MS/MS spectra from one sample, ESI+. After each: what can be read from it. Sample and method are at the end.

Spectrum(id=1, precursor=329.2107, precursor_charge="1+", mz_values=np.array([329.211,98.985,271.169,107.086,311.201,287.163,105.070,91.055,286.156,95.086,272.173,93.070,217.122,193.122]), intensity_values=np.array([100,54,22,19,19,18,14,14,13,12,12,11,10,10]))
Losses from the precursor: H2O to 311.201, C3H6 to 287.163. Peaks explained: 311.201 C21H27O2+, 271.169 C18H23O2+, 107.086 C8H11+, 105.070 C8H9+. C21H29O3+; most likely C21H28O3 as [M+H]+. No structure assigned. Likely class: Benzopyrans. Retention time: 1.7 min.
Structure candidates for C21H28O3 [M+H]+, most likely first: 11% CCCCCc1cc(O)c2c(c1)OC(C)(C)C1=C2CC(C)CC1=O; 5% CCCCCc1cc(O)c2c(c1)OC(C)(C)C1=C2C(=O)C(C)CC1; 84% not listed

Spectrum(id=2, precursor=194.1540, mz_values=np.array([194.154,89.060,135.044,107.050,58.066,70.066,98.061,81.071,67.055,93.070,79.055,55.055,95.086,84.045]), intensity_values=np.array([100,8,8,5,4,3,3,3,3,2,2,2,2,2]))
Best ion formula, uncertain: C12H20NO+. This spectrum alone may not be enough to confirm it. Retention time: 1.7 min.
Structure candidates for C12H19NO [M+H]+, most likely first: 12% 1-azatricyclo[7.3.1.05,13]tridecan-2-one, O=C1CCC2CCCC3CCCN1C32; 88% not listed

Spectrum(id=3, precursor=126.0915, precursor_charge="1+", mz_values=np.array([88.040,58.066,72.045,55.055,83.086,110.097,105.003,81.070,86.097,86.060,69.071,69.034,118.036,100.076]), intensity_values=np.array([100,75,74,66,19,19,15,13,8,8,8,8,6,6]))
Losses from the precursor: HNCO to 83.086, CH3NO to 81.070. Peaks explained: 86.060 C4H8NO+, 83.086 C6H11+, 81.070 C6H9+, 72.045 C3H6NO+, 58.066 C3H8N+, 55.055 C4H7+. Best ion formula, uncertain: C7H12NO+. Retention time: 1.7 min.

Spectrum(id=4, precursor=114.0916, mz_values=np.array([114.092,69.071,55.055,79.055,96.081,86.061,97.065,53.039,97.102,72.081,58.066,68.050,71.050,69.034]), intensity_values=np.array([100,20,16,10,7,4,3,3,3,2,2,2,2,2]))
Losses from the precursor: H2O to 96.081, C2H4 to 86.061, H2O + NH3 to 79.055, CH3NO to 69.071. [M+H]+ of C6H11NO; best candidate, uncertain: Caprolactam, OC1=NCCCCC1. Retention time: 1.7 min.
Structure candidates for C6H11NO [M+H]+, most likely first: 54% Caprolactam, OC1=NCCCCC1; 7% Cyclohexanone oxime, ON=C1CCCCC1; 39% not listed

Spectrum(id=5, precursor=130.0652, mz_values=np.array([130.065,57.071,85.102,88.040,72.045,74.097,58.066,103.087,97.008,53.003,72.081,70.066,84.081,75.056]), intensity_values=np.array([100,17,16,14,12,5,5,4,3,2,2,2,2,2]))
Best ion formula, uncertain: C9H8N+. This spectrum alone may not be enough to confirm it. Retention time: 1.7 min.

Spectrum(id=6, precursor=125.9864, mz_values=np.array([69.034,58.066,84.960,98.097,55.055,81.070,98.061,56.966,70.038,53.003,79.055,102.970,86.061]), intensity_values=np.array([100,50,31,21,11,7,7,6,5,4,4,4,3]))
Formula: undetermined. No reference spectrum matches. Retention time: 1.7 min.

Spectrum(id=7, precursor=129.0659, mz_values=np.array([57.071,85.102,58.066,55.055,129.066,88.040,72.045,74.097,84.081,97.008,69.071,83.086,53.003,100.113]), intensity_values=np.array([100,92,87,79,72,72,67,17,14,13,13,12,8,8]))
Fragments: 88.040 C3H6NO2+, 72.045 C3H6NO+, 58.066 C3H8N+, 57.071 C4H9+, 55.055 C4H7+, 53.003 C3HO+. Best ion formula, uncertain: C5H9N2O2+. Retention time: 1.7 min.

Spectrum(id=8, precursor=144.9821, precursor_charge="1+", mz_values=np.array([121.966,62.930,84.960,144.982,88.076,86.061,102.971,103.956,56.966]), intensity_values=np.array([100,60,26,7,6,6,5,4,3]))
Likely iron adduct ion: FeC3H7NO2+. Retention time: 1.7 min.

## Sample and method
Species named by the depositors: Water
Material: river water passive sampler extract
Method: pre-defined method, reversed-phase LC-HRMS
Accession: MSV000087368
